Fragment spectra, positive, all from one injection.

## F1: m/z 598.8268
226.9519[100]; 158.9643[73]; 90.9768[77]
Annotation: Reads as inorganic or metal-containing ion. Confidence 0.80. Retention time: 707 s.

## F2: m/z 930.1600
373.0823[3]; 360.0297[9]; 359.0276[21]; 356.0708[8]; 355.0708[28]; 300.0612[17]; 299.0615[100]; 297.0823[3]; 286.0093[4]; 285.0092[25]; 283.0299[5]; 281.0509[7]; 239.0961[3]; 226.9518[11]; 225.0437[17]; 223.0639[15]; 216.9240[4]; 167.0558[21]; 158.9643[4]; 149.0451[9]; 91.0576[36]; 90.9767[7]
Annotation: Reads as siloxane background ion. Confidence 0.95. Retention time: 703 s.

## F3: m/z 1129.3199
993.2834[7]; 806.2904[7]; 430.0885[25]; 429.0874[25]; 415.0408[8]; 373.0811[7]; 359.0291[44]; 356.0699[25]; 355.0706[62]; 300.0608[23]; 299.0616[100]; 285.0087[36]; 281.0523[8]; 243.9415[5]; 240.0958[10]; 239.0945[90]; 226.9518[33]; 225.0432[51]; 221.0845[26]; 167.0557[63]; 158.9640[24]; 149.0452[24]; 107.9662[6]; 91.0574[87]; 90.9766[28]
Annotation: Reads as siloxane background ion. Confidence 0.95. Retention time: 744 s.

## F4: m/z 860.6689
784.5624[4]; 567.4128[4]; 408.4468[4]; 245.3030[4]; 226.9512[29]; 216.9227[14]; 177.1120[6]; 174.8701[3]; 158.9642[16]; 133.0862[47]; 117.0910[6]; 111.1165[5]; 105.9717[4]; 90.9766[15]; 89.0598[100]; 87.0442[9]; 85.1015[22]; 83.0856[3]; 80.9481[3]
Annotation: [M+NH4]+ of C44H90O14; a weak lead is CCCCCCCCCCCCCCCCCCOCCOCCOCCOCCOCCOCCOCCOCCOCCOCCOCCOCCOCCO or something close to it. Likely class: Organooxygen compounds. Confidence 0.56. Retention time: 750 s.
Chance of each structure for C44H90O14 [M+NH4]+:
- CCCCCCCCCCCCCCCCCCOCCOCCOCCOCCOCCOCCOCCOCCOCCOCCOCCOCCOCCO: 0.56
- not listed: 0.44
Fragment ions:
- 177.1120 C8H17O4+
- 133.0862 C6H13O3+
- 117.0910 C6H13O2+
- 111.1165 C8H15+
- 89.0598 C4H9O2+
- 87.0442 C4H7O2+
- 85.1015 C6H13+

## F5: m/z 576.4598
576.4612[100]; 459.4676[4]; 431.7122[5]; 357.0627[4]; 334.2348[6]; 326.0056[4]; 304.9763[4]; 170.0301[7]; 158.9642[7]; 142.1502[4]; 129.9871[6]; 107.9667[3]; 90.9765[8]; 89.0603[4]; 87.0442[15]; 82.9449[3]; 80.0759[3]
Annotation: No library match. No confident formula. Retention time: 778 s.

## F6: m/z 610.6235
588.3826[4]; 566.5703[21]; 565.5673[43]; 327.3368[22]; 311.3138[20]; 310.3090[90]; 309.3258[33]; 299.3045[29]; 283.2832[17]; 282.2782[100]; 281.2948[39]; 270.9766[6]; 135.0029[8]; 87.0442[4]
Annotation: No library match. Candidate ion formulas, none certain: C38H80N3O2+ (63% of fragment height). Mass differences fit C2H7N to 565.5673. Retention time: 698 s.

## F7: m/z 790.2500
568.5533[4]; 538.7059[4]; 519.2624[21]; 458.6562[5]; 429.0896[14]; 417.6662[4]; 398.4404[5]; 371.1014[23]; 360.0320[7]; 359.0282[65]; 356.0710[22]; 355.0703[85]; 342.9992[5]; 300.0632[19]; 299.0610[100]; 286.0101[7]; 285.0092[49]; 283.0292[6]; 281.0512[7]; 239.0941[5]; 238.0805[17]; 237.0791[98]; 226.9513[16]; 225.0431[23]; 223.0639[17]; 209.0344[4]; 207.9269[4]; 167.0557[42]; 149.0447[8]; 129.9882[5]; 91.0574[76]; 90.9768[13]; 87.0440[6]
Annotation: Reads as siloxane background ion. Confidence 0.95. Retention time: 763 s.

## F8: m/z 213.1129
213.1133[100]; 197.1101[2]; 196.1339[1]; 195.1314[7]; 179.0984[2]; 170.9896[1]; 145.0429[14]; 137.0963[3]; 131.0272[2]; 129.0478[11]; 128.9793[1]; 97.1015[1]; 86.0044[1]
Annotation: Best ion formula, uncertain: C12H13N4+. This ion alone may not settle the call. Retention time: 745 s.

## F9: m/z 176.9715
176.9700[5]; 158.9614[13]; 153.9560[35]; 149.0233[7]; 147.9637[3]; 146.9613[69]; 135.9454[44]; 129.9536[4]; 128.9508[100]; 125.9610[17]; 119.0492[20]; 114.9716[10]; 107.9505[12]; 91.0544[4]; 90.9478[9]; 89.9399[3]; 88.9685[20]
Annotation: Reads as inorganic or metal-containing ion. Confidence 0.80. Retention time: 856 s.

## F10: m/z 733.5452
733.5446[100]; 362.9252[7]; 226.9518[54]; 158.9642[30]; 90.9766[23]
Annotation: Composition C38H78NaO11+; not identified further. This ion alone may not settle the call. Some main peaks are unassigned, so the spectrum may be mixed. Retention time: 753 s.

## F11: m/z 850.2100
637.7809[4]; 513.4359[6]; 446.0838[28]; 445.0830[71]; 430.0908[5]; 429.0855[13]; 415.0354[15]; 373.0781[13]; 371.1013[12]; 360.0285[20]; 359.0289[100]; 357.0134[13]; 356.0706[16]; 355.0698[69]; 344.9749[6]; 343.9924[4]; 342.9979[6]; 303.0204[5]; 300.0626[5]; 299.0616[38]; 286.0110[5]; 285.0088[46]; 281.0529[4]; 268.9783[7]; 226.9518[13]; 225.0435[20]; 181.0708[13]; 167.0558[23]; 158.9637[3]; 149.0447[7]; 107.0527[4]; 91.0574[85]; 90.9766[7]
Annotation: Reads as siloxane background ion. Confidence 0.95. Retention time: 778 s.

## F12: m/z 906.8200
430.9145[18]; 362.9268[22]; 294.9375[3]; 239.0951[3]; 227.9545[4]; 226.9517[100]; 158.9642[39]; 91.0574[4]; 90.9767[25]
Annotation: Probably not a sample metabolite as such: salt cluster ion, C13H13O26Na14+. This scan alone may not settle the call. Confidence 0.81. Retention time: 738 s.

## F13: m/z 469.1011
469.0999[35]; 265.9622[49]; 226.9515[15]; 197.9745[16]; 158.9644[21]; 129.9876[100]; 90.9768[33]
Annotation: Reads as inorganic or metal-containing ion. Confidence 0.80. Retention time: 767 s.

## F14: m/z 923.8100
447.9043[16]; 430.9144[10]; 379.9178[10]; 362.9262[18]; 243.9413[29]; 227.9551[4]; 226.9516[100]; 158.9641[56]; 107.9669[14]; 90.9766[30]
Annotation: Probably not a sample metabolite as such: salt cluster ion, C13H16NO24Na12K2+. Confidence 0.76. Retention time: 746 s.

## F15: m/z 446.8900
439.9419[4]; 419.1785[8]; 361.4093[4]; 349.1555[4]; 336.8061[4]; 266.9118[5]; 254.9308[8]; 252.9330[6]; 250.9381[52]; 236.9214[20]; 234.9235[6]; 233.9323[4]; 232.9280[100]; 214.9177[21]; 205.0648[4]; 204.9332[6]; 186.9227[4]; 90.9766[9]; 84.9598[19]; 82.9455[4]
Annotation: Reads as inorganic or metal-containing ion. Confidence 0.80. Retention time: 786 s.

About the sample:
MS platform: Q Exactive
Method: positive mode
Run type: blank
Study: Marine DOM Hawaii K-Bay Survey
Tags: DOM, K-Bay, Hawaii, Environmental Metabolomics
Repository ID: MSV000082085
